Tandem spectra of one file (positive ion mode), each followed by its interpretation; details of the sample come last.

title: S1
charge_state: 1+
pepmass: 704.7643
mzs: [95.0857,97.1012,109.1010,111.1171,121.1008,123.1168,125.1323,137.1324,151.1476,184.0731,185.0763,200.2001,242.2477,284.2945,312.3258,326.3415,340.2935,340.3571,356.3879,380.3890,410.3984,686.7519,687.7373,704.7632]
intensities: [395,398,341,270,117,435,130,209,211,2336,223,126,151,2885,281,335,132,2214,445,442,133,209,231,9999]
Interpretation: By mass alone: 151.1476 C11H19+, 137.1324 C10H17+, 123.1168 C9H15+, 111.1171 C8H15+, 109.1010 C8H13+, 97.1012 C7H13+, 95.0857 C7H11+. No formula scored well. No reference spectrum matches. Observed at 71.9 min.

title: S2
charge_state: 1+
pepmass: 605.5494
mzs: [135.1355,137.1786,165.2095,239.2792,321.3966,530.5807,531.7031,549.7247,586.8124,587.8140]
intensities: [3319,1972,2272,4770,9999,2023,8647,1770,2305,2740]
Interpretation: The ion is C39H73O4+. A better scan would help confirm this. Observed at 72.1 min.

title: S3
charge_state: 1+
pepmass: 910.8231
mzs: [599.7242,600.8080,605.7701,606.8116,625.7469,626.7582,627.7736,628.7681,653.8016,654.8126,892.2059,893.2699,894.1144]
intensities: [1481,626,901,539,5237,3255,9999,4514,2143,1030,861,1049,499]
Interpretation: Best ion formula, uncertain: C59H108NO5+. A better scan would help confirm this. Observed at 72.2 min.

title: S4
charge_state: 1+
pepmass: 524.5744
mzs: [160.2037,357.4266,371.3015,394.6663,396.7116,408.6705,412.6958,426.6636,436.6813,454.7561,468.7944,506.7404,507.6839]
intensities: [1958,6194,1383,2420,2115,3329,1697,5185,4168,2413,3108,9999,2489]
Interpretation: The ion is C35H74NO+. A better scan would help confirm this. Observed at 72.8 min.

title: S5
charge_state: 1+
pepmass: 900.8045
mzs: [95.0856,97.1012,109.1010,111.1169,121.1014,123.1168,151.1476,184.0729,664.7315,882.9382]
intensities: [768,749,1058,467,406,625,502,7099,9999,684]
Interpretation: By mass alone: 151.1476 C11H19+, 123.1168 C9H15+, 109.1010 C8H13+, 97.1012 C7H13+, 95.0856 C7H11+. No formula scored well. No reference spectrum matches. Observed at 73.2 min.

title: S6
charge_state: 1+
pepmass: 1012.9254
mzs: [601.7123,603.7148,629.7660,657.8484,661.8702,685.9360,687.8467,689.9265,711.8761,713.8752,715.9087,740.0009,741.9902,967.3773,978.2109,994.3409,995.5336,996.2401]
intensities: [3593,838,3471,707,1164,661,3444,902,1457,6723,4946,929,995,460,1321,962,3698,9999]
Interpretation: Best ion formula, uncertain: C65H122NO6+. Observed at 73.5 min.

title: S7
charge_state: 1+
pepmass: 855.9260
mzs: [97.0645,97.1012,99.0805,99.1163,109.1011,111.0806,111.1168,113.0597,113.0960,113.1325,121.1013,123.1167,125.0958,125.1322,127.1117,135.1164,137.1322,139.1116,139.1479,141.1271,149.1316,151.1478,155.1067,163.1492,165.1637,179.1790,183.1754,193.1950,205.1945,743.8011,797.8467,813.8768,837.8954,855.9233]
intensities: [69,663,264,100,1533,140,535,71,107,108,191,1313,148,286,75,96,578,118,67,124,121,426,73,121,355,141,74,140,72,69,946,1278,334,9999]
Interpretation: Mass differences fit C3H6 to 813.8768. By mass alone: 165.1637 C12H21+, 163.1492 C12H19+, 151.1478 C11H19+, 137.1322 C10H17+, 135.1164 C10H15+, 125.1322 C9H17+, 123.1167 C9H15+, 121.1013 C9H13+, 113.1325 C8H17+, 111.1168 C8H15+, 109.1011 C8H13+, 99.1163 C7H15+, 97.1012 C7H13+. No formula scored well. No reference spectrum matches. Observed at 73.9 min.

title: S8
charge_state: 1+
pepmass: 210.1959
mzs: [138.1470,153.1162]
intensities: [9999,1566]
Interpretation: The ion is C12H24N3+. A better scan would help confirm this. Some main peaks are unassigned, so the spectrum may be mixed. Observed at 74.2 min.

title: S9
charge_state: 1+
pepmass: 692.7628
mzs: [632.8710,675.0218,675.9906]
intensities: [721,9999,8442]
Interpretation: Reads as inorganic or metal-containing ion. A better scan would help confirm this. Confidence 0.72. Observed at 78.8 min.

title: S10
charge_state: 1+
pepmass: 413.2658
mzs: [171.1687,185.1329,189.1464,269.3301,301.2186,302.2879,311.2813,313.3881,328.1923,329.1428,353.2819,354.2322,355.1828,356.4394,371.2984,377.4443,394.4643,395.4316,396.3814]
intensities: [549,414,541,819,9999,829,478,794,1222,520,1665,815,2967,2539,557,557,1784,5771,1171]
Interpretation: Best ion formula, uncertain: C24H38NaO4+. Observed at 79.4 min.

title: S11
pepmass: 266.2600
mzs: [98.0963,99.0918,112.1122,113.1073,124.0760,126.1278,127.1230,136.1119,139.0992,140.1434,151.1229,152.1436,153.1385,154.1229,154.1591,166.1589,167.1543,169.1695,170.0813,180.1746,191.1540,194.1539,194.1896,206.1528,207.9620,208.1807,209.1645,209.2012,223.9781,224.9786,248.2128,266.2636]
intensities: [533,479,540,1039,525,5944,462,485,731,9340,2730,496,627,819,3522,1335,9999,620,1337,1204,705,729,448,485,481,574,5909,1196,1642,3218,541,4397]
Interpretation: By mass alone: 169.1695 C10H21N2+, 167.1543 C10H19N2+, 166.1589 C11H20N+, 154.1591 C10H20N+, 153.1385 C9H17N2+, 151.1229 C9H15N2+, 140.1434 C9H18N+, 126.1278 C8H16N+, 113.1073 C6H13N2+, 112.1122 C7H14N+, 98.0963 C6H12N+. No formula scored well. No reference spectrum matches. Observed at 82.1 min.

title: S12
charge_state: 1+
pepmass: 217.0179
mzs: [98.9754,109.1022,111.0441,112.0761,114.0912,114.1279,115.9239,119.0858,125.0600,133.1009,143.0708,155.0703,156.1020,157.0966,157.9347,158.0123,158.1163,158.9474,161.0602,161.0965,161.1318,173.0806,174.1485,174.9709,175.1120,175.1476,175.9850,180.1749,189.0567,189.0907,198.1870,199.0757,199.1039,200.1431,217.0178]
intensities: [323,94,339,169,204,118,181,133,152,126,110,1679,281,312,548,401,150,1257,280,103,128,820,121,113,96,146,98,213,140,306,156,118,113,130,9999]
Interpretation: By mass alone: 125.0600 C7H9O2+. No formula scored well. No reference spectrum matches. Observed at 82.5 min.

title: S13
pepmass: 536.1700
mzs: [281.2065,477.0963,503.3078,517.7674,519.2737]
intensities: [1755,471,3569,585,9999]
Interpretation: Reads as siloxane background ion. A better scan would help confirm this. Confidence 0.93. Observed at 82.6 min.

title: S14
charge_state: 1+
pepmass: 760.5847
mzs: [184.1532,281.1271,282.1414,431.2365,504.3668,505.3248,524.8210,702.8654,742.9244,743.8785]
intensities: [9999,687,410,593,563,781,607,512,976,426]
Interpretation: Best ion formula, uncertain: C42H83NO8P+. A better scan would help confirm this. Some main peaks are unassigned, so the spectrum may be mixed. Observed at 82.8 min.

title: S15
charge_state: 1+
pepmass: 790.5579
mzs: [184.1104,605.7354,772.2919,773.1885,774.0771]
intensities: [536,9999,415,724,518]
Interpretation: The ion is C42H81NO10P+. A better scan would help confirm this. Some main peaks are unassigned, so the spectrum may be mixed. Observed at 83.4 min.

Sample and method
Organism: Homo sapiens
Mass spectrometer: LTQ Orbitrap Velos
Method: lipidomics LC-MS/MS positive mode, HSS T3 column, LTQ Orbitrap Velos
Time: 24 h
Treatment: mock infection
Material: primary human airway epithelial cells
Dataset: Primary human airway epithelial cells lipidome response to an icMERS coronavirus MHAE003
